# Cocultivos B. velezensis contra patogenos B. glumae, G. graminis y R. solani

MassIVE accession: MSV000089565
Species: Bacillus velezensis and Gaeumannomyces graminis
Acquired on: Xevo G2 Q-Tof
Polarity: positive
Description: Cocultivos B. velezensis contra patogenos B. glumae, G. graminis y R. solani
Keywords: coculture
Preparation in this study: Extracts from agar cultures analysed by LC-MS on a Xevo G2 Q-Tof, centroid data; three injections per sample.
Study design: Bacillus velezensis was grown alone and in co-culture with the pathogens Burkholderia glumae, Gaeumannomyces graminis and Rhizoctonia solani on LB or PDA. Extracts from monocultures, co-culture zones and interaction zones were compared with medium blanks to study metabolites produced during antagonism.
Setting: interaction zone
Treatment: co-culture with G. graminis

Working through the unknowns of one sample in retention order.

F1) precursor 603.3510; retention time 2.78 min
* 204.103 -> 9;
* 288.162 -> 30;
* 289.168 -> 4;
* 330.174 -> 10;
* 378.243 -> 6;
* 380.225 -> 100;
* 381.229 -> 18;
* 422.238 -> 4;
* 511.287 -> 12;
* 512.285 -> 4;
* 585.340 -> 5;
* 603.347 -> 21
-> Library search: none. Ranked ion formulas (unconfirmed): C33H51N2O6S+, score 0.10.

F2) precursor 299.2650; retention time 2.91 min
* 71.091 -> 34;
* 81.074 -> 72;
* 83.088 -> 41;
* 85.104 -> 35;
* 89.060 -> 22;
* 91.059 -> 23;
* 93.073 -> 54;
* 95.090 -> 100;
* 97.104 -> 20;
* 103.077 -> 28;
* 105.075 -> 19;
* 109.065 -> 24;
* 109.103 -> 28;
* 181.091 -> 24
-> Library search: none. No confident formula. Fragments with one fitting formula: 89.060 C4H9O2+. Possible markers: 89.060 (polyethylene glycol unit).

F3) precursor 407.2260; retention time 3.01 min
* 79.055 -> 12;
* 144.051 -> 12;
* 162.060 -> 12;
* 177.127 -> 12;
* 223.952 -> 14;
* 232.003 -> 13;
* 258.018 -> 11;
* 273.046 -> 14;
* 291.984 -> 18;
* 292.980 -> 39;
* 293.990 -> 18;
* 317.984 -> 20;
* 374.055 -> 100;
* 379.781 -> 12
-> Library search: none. No confident formula. Fragments with one fitting formula: 79.055 C6H7+.

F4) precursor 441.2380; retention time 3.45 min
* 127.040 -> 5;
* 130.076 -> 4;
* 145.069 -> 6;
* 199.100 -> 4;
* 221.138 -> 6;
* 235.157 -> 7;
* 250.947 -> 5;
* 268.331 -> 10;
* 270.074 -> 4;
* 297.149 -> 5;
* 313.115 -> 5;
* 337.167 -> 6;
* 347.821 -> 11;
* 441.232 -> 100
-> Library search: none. No confident formula. Fragments with one fitting formula: 127.040 C6H7O3+.

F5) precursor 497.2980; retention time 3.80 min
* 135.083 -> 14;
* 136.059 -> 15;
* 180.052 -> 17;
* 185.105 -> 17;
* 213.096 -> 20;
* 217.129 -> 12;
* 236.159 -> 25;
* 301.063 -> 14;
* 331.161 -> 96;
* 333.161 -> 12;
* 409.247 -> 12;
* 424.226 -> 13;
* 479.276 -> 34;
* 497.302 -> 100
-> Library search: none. No confident formula.

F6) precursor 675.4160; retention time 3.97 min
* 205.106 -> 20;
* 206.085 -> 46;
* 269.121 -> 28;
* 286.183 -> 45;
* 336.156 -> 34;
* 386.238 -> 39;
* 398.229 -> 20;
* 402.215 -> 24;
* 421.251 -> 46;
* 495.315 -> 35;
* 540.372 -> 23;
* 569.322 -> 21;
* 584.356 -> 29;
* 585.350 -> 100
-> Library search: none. No confident formula.

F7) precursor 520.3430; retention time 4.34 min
* 125.001 -> 3 C2H6O4P+;
* 137.074 -> 40;
* 147.056 -> 4;
* 184.083 -> 3;
* 248.099 -> 3;
* 290.119 -> 8;
* 308.124 -> 9;
* 308.144 -> 4;
* 309.130 -> 3;
* 378.270 -> 7;
* 406.269 -> 7;
* 435.295 -> 4;
* 502.352 -> 3;
* 520.346 -> 100 C26H51NO7P+ precursor
-> Best ion formula, uncertain: C26H51NO7P+. A better scan would help confirm this. Estimated probability 0.82.

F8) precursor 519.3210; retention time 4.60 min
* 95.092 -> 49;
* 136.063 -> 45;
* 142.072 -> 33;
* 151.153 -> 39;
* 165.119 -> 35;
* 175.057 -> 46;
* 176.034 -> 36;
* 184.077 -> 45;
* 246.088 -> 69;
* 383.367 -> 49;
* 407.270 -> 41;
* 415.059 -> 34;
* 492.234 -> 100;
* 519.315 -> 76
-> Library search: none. No confident formula.

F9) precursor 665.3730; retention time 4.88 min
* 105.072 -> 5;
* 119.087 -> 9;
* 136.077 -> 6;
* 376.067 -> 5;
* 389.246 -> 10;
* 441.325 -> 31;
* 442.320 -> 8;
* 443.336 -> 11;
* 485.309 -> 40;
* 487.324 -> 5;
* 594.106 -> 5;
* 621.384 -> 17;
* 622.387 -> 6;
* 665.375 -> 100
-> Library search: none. No confident formula. Precursor loses CO2 to 621.384, C6H12O6 to 485.309. Fragments with one fitting formula: 136.077 C8H10NO+.

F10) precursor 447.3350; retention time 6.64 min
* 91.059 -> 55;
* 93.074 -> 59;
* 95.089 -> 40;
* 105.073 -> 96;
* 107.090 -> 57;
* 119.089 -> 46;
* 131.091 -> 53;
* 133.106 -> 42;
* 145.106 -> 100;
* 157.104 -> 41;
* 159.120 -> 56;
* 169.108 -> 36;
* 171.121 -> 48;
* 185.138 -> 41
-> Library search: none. No confident formula.

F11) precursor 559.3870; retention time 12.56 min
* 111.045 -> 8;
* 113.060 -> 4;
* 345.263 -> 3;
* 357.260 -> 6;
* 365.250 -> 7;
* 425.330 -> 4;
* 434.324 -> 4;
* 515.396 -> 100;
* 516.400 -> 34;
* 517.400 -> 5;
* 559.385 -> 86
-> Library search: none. No confident formula. Precursor loses CO2 to 515.396. Fragments with one fitting formula: 111.045 C6H7O2+.

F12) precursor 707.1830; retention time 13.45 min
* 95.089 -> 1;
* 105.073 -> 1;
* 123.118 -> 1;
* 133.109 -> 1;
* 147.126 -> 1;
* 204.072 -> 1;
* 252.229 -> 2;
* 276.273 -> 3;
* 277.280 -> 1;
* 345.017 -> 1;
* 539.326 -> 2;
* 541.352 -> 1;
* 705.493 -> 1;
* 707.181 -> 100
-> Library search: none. No confident formula. Fragments with one fitting formula: 147.126 C5H15N4O+, 123.118 C9H15+.
